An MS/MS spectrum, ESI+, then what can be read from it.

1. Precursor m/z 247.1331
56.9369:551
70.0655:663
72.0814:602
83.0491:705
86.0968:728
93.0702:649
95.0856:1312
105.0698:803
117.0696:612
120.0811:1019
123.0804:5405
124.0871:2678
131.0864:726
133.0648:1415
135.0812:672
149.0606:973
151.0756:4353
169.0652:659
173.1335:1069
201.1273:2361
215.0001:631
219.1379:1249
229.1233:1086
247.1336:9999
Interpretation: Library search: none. Formula: undetermined. Losses from the precursor: H2O to 229.1233, CO to 219.1379, CH2O2 to 201.1273, C2H2O3 to 173.1335. By mass alone: 173.1335 C13H17+, 135.0812 C9H11O+, 131.0864 C10H11+, 124.0871 C6H10N3+, 117.0696 C9H9+, 105.0698 C8H9+, 95.0856 C7H11+, 93.0702 C7H9+, 86.0968 C5H12N+, 72.0814 C4H10N+, 70.0655 C4H8N+. Observed at 3.3 min.

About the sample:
Sample origin: Mus musculus
Acquired on: Q Exactive
Preparation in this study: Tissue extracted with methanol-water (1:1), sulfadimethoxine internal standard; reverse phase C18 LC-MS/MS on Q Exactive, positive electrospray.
Material: stomach
Extract: methanol-water (1:1)
Method: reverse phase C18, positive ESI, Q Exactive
Project: ABX 3D Mouse Plates 1-16
